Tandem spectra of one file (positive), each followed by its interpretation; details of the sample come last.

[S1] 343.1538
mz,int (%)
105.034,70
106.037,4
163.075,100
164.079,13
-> Tentatively Di(propylene glycol) dibenzoate, CC(COCC(C)OC(=O)c1ccccc1)OC(=O)c1ccccc1 (C20H22O5, [M+H]+). Likely class: Benzene and substituted derivatives. Retention time: 0.9 min.
Possible structures for C20H22O5 [M+H]+ (probability): Di(propylene glycol) dibenzoate, CC(COCC(C)OC(=O)c1ccccc1)OC(=O)c1ccccc1, p=61%; 2-(2-benzoyloxypropoxy)propyl benzoate, CC(COC(=O)c1ccccc1)OCC(C)OC(=O)c1ccccc1, p=11%; 3-(3-benzoyloxypropoxy)propyl benzoate, O=C(OCCCOCCCOC(=O)c1ccccc1)c1ccccc1, p=10%; 2-(1-benzoyloxypropan-2-yloxy)propyl benzoate, CC(COC(=O)c1ccccc1)OC(C)COC(=O)c1ccccc1, p=9%; none of these, p=9%
Fragment ions: 105.034 = C7H5O+; 163.075 = C10H11O2+

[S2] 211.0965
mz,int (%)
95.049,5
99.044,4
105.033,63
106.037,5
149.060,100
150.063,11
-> [M+H]+ of C11H14O4; a weak lead is 2-(2-Hydroxyethoxy)ethyl benzoate, O=C(OCCOCCO)c1ccccc1 or something close to it. Likely class: Benzene and substituted derivatives. Retention time: 1.1 min.
Possible structures for C11H14O4 [M+H]+ (probability): 2-(2-Hydroxyethoxy)ethyl benzoate, O=C(OCCOCCO)c1ccccc1, p=44%; none of these, p=56%
Fragment ions: 95.049 = C6H7O+; 99.044 = C5H7O2+; 105.033 = C7H5O+; 149.060 = C9H9O2+ loss of C2H6O2

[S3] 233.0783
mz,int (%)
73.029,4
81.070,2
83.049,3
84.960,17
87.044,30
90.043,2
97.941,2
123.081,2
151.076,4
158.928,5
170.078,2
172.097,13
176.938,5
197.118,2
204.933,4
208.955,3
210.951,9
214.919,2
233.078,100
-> Tentative composition C11H14NaO4+. A better scan would help confirm this. Retention time: 1.1 min.

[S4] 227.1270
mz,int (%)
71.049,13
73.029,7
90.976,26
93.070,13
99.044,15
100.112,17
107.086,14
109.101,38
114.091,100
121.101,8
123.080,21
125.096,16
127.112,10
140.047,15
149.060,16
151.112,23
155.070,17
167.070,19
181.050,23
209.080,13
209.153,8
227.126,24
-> Tentative composition C12H19O4+. A better scan would help confirm this. Retention time: 1.1 min.
Fragment ions: 71.049 = C4H7O+; 73.029 = C3H5O2+; 93.070 = C7H9+; 99.044 = C5H7O2+; 107.086 = C8H11+; 109.101 = C8H13+; 121.101 = C9H13+; 123.080 = C8H11O+; 125.096 = C8H13O+; 127.112 = C8H15O+; 140.047 = C7H8O3+•; 149.060 = C9H9O2+ loss of C3H10O2; 151.112 = C10H15O+ loss of C2H4O3; 155.070 = C8H11O3+ loss of C4H8O; 167.070 = C9H11O3+ loss of C3H8O; 227.126 = C12H19O4+ (precursor)

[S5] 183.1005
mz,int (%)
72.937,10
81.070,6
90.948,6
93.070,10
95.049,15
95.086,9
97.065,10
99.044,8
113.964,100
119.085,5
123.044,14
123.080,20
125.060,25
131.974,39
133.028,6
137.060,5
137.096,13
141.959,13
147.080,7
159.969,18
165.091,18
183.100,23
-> Neutral losses: H2O to 165.091, CH2O2 to 137.096, C2H4O2 to 123.080. By mass alone: 119.085 C9H11+, 95.086 C7H11+, 93.070 C7H9+, 81.070 C6H9+. No confident formula. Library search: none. Retention time: 1.0 min.

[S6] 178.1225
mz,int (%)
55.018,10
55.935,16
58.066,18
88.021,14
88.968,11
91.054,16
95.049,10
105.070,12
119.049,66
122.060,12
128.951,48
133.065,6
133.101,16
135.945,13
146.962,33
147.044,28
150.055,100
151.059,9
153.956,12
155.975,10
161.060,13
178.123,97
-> Ion C11H16NO+, likely [M+H]+ of C11H15NO; structure open. Some main peaks are unassigned, so the spectrum may be mixed. Retention time: 1.3 min.

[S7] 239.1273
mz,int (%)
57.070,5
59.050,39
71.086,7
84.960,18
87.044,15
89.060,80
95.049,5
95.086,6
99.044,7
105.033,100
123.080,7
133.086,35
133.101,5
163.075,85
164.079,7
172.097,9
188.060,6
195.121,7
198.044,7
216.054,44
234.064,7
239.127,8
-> Ion C13H19O4+, likely [M+H]+ of C13H18O4; structure open. A better scan would help confirm this. Retention time: 1.0 min.
Fragment ions: 57.070 = C4H9+; 59.050 = C3H7O+; 71.086 = C5H11+; 87.044 = C4H7O2+; 89.060 = C4H9O2+; 95.049 = C6H7O+; 95.086 = C7H11+; 99.044 = C5H7O2+; 105.033 = C7H5O+; 123.080 = C8H11O+; 133.086 = C6H13O3+; 133.101 = C10H13+; 163.075 = C10H11O2+ loss of C3H8O2; 239.127 = C13H19O4+ (precursor)

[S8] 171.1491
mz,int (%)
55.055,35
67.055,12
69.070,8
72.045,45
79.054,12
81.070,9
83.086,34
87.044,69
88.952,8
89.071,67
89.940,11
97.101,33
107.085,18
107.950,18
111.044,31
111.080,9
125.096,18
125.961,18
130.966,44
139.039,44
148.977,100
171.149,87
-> Ion C9H19N2O+, likely [M+H]+ of C9H18N2O; structure open. Retention time: 1.0 min.

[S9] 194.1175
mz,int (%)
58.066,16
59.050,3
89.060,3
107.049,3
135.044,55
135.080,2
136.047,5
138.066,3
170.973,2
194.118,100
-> [M]+ of C11H16NO2; a weak lead is (4-carboxyphenyl)methyl-trimethylazanium, C[N+](C)(C)Cc1ccc(C(=O)O)cc1 or something close to it. Retention time: 0.9 min.
Possible structures for C11H16NO2 [M]+ (probability): (4-carboxyphenyl)methyl-trimethylazanium, C[N+](C)(C)Cc1ccc(C(=O)O)cc1, p=39%; (3-carboxyphenyl)methyl-trimethylazanium, C[N+](C)(C)Cc1cccc(C(=O)O)c1, p=6%; none of these, p=55%
Fragment ions: 58.066 = C3H8N+; 59.050 = C3H7O+; 107.049 = C7H7O+ loss of C4H9NO; 135.044 = C8H7O2+ loss of C3H9N; 194.118 = C11H16NO2+ (precursor)

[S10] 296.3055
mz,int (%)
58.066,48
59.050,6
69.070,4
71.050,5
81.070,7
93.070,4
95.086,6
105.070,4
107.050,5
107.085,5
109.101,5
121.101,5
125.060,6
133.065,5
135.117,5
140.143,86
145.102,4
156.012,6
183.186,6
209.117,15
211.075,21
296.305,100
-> By mass alone: 140.143 C9H18N+, 109.101 C8H13+, 95.086 C7H11+, 81.070 C6H9+, 71.050 C4H7O+, 59.050 C3H7O+, 58.066 C3H8N+. Formula candidates: C18H38N3+ (score 0.10, explains 63%). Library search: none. Retention time: 0.8 min.

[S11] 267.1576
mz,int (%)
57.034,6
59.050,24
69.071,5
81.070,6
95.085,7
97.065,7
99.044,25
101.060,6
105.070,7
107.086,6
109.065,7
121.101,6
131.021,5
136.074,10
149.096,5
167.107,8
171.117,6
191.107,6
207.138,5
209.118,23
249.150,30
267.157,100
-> Tentative composition C15H23O4+. Retention time: 1.0 min.
Fragment ions: 57.034 = C3H5O+; 59.050 = C3H7O+; 69.071 = C5H9+; 81.070 = C6H9+; 95.085 = C7H11+; 97.065 = C6H9O+; 99.044 = C5H7O2+; 101.060 = C5H9O2+; 105.070 = C8H9+; 107.086 = C8H11+; 109.065 = C7H9O+; 121.101 = C9H13+; 149.096 = C10H13O+; 167.107 = C10H15O2+; 171.117 = C13H15+ loss of C2H8O4; 191.107 = C12H15O2+ loss of C3H8O2; 207.138 = C13H19O2+ loss of C2H4O2; 209.118 = C12H17O3+ loss of C3H6O; 249.150 = C15H21O3+ loss of H2O; 267.157 = C15H23O4+ (precursor)

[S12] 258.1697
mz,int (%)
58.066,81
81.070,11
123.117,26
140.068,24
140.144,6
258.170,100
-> Ion C13H24NO4+, likely [M+H]+ of C13H23NO4; structure open. Retention time: 0.8 min.
Possible structures for C13H23NO4 [M+H]+ (probability): 4-oxo-4-(2,2,6,6-tetramethylpiperidin-4-yl)oxybutanoic acid, CC1(C)CC(OC(=O)CCC(=O)O)CC(C)(C)N1, p=45%; COC(=O)CC(=O)OC1CC(C)(C)NC(C)(C)C1, p=8%; none of these, p=47%
Fragment ions: 58.066 = C3H8N+; 81.070 = C6H9+; 123.117 = C9H15+; 140.144 = C9H18N+; 258.170 = C13H24NO4+ (precursor)

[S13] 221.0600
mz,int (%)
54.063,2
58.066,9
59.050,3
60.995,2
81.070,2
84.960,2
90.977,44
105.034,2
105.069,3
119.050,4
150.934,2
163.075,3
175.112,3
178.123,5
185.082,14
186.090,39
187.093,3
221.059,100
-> Ion formula C10H10ClN4+; adduct and structure open. A better scan would help confirm this. Retention time: 0.8 min.

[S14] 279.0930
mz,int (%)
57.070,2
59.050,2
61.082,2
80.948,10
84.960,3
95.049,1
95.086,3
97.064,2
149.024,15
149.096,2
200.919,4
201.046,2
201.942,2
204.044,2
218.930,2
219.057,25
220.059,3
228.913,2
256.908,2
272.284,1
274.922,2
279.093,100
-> Ion formula C18H16OP+; adduct and structure open. A better scan would help confirm this. Retention time: 1.1 min.

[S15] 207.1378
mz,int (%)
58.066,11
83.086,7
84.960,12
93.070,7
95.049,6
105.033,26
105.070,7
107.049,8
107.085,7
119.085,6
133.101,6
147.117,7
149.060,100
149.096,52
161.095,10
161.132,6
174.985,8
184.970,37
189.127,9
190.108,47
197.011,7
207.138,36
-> Ion C13H19O2+, likely [M+H]+ of C13H18O2; structure open. Retention time: 1.4 min.
Fragment ions: 83.086 = C6H11+; 93.070 = C7H9+; 95.049 = C6H7O+; 105.033 = C7H5O+; 105.070 = C8H9+; 107.049 = C7H7O+; 107.085 = C8H11+; 119.085 = C9H11+ loss of C4H8O2; 133.101 = C10H13+ loss of C3H6O2; 147.117 = C11H15+ loss of C2H4O2; 149.060 = C9H9O2+ loss of C4H10; 149.096 = C10H13O+ loss of C3H6O; 161.095 = C11H13O+ loss of C2H6O; 161.132 = C12H17+ loss of CH2O2; 189.127 = C13H17O+ loss of H2O; 207.138 = C13H19O2+ (precursor)

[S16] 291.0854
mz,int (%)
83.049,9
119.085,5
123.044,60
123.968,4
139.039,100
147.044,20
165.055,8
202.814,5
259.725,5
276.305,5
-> Likely epicatechin, Oc1cc(O)c2c(c1)OC(c1ccc(O)c(O)c1)C(O)C2 (C15H14O6, [M+H]+). Likely class: Flavonoids. Retention time: 1.4 min.
Possible structures for C15H14O6 [M+H]+ (probability): epicatechin, Oc1cc(O)c2c(c1)OC(c1ccc(O)c(O)c1)C(O)C2, p=82%; none of these, p=18%
Fragment ions: 83.049 = C5H7O+; 119.085 = C9H11+; 123.044 = C7H7O2+; 139.039 = C7H7O3+; 147.044 = C9H7O2+; 165.055 = C9H9O3+

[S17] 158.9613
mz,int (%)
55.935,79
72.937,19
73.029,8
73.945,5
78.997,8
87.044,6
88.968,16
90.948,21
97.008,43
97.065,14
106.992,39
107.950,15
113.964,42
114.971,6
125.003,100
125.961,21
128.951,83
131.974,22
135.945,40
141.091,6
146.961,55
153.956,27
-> Likely inorganic or metal-containing ion. Retention time: 1.2 min.

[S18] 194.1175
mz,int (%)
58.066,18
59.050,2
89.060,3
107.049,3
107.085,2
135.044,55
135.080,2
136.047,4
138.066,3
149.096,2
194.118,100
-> [M]+ of C11H16NO2; a weak lead is (4-carboxyphenyl)methyl-trimethylazanium, C[N+](C)(C)Cc1ccc(C(=O)O)cc1 or something close to it. Retention time: 1.2 min.
Possible structures for C11H16NO2 [M]+ (probability): (4-carboxyphenyl)methyl-trimethylazanium, C[N+](C)(C)Cc1ccc(C(=O)O)cc1, p=39%; (3-carboxyphenyl)methyl-trimethylazanium, C[N+](C)(C)Cc1cccc(C(=O)O)c1, p=6%; none of these, p=55%
Fragment ions: 58.066 = C3H8N+; 59.050 = C3H7O+; 107.049 = C7H7O+ loss of C4H9NO; 135.044 = C8H7O2+ loss of C3H9N; 135.080 = C9H11O+ loss of C2H5NO; 194.118 = C11H16NO2+ (precursor)

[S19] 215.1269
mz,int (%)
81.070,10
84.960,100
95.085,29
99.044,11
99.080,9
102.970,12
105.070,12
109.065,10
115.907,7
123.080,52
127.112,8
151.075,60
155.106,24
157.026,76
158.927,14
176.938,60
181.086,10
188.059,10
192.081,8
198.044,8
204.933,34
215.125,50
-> Neutral losses: C2H4O2 to 155.106. By mass alone: 95.085 C7H11+, 81.070 C6H9+. No confident formula. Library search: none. Retention time: 1.0 min.

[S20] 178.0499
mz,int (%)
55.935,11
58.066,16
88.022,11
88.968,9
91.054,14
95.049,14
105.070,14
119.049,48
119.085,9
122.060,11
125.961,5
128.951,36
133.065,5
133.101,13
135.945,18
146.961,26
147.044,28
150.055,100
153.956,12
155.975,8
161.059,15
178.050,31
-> Tentative composition C9H8NO3+. Retention time: 0.8 min.

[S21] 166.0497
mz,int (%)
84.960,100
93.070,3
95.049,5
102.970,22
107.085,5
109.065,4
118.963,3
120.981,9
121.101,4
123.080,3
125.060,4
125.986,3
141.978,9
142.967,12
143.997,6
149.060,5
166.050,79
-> Tentative composition C8H8NO3+. The call may need more than this one scan. Some main peaks are unassigned, so the spectrum may be mixed. Retention time: 1.1 min.

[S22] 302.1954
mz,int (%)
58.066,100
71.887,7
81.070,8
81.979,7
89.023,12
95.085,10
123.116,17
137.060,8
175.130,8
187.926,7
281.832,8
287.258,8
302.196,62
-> Ion C15H28NO5+, likely [M+H]+ of C15H27NO5; structure open. A better scan would help confirm this. Retention time: 1.2 min.
Possible structures for C15H27NO5 [M+H]+ (probability): CC1(C)CC(OC(=O)CCC(=O)OCCO)CC(C)(C)N1, p=41%; none of these, p=59%
Fragment ions: 58.066 = C3H8N+; 81.070 = C6H9+; 89.023 = C3H5O3+; 95.085 = C7H11+; 123.116 = C9H15+; 137.060 = C8H9O2+; 302.196 = C15H28NO5+ (precursor)

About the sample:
MS platform: Q Exactive
Method: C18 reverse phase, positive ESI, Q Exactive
Run type: blank
Tags: SEED, untargeted metabolomics, fecal
